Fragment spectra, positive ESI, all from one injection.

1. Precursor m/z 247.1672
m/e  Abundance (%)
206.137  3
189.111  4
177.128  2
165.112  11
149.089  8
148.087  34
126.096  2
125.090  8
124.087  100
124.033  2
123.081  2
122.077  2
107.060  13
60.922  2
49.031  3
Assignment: Tentative composition C16H23O2+. A better scan would help confirm this. Retention 976 s.

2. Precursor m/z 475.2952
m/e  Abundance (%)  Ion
473.307  16
438.692  11
419.232  12  C24H36O4P+ (C4H8 lost)
417.740  9
402.728  13
393.731  10
364.173  18
363.170  73  C20H28O4P+ (C8H16 lost)
321.209  9
309.121  16
308.113  20
307.109  85  C16H20O4P+ (C12H24 lost)
293.317  11
291.166  10
253.056  11
252.049  19
251.096  10
251.047  100
249.203  10
214.051  14
170.197  9
148.125  11
Assignment: Tentative composition C28H44O4P+. A better scan would help confirm this. Retention 733 s.
Ranked candidates for C28H43O4P [M+H]+: 0.19 CC(C)(C)CC(C)(C)c1ccc(OP(=O)(O)Oc2ccc(C(C)(C)CC(C)(C)C)cc2)cc1; 0.06 bis(2,4-ditert-butylphenyl) hydrogen phosphate, CC(C)(C)c1ccc(OP(=O)(O)Oc2ccc(C(C)(C)C)cc2C(C)(C)C)c(C(C)(C)C)c1; 0.05 bis(4-tert-butylphenyl) 2-ethylhexyl phosphate, CCCCC(CC)COP(=O)(Oc1ccc(C(C)(C)C)cc1)Oc1ccc(C(C)(C)C)cc1; 0.04 bis(4-octylphenyl) hydrogen phosphate, CCCCCCCCc1ccc(OP(=O)(O)Oc2ccc(CCCCCCCC)cc2)cc1; 0.66 none of these

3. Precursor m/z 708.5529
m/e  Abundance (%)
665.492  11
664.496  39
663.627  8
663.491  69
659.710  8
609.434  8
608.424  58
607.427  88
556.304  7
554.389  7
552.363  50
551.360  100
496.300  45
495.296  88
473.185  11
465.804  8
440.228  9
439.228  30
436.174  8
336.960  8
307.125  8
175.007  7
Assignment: Precursor loses C2H7N to 663.491. Ranked ion formulas (unconfirmed): C38H79NO8P+ 0.40. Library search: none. Retention 899 s.

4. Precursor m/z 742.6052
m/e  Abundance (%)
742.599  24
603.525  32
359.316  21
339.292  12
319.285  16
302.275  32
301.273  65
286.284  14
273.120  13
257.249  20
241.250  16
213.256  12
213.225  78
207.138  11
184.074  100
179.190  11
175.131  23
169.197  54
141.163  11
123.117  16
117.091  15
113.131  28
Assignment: Low-mass fragments fit 141.163 C10H21+, 123.117 C9H15+, 113.131 C8H17+. Formula: undetermined. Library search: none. Retention 746 s.

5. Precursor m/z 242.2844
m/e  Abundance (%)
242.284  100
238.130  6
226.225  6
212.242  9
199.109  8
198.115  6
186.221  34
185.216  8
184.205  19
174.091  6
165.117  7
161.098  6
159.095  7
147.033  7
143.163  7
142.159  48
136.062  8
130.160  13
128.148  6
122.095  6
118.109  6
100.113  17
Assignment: Composition C16H36N+; not identified further. Retention 973 s.

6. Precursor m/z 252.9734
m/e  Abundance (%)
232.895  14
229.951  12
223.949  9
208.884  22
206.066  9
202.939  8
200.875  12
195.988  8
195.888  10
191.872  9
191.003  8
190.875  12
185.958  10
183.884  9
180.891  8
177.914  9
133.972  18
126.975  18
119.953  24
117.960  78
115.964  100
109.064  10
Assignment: Likely inorganic or metal-containing ion. A better scan would help confirm this. Retention 982 s.

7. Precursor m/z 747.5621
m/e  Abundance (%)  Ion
747.561  100  C40H80N2O8P+ precursor
682.157  2
606.560  2
605.547  3
593.185  2
481.316  2
405.338  2
369.949  1
327.229  1
302.274  1
224.102  1
214.221  1
213.222  1  C14H29O+
186.078  2
185.079  3
184.074  19  C12H10NO+
175.135  2
169.193  2
131.005  1
127.161  2
124.997  2  C4HN2O3+
119.092  1
Assignment: Ion C40H80N2O8P+, likely [M+NH4]+ of C40H76NO8P; structure open. Retention 746 s.

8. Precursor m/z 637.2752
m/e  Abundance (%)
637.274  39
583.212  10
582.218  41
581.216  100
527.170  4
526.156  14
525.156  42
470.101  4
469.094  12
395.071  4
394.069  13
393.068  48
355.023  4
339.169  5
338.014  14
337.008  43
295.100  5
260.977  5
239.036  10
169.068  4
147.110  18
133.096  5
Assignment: Precursor loses C4H8 to 581.216. Low-mass fragments fit 133.096 C5H13N2O2+. Formula: undetermined. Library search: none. Retention 719 s.

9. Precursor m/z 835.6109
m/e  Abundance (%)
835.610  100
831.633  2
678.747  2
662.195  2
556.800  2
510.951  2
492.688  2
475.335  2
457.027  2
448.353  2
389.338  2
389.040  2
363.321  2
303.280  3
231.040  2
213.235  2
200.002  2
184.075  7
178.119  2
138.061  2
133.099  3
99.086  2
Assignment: Tentative composition C44H88N2O10P+. Another ion of the same compound would help confirm this. Retention 729 s.

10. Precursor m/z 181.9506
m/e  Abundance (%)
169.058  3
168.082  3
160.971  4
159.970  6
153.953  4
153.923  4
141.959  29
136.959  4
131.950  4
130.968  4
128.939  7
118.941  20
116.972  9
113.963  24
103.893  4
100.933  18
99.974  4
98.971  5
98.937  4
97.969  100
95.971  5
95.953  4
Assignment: Likely inorganic or metal-containing ion. Retention 1005 s.

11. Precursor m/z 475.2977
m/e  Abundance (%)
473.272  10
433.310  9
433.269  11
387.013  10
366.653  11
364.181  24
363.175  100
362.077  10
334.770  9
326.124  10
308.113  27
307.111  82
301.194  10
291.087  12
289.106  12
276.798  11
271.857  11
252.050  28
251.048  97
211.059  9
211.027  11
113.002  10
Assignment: Tentative composition C28H44O4P+. A better scan would help confirm this. Retention 747 s.

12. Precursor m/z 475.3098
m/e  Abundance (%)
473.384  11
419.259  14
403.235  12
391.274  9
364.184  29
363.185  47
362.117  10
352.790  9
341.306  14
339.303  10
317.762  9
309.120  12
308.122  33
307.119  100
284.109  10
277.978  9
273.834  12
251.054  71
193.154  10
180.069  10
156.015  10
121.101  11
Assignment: Tentative composition C34H39N2+. Some main peaks are unassigned, so the spectrum may be mixed. Retention 752 s.

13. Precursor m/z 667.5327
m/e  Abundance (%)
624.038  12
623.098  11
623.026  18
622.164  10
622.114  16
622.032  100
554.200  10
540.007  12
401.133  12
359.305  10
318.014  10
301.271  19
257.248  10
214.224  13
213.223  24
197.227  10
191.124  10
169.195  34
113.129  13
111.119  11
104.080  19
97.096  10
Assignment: Low-mass fragments fit 169.195 C12H25+. Formula: undetermined. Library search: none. Retention 729 s.

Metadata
Sample origin: Homo sapiens
Mass spectrometer: maXis
Material: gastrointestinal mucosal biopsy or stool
Method: aqueous extract, maXis
Title: Human dataset
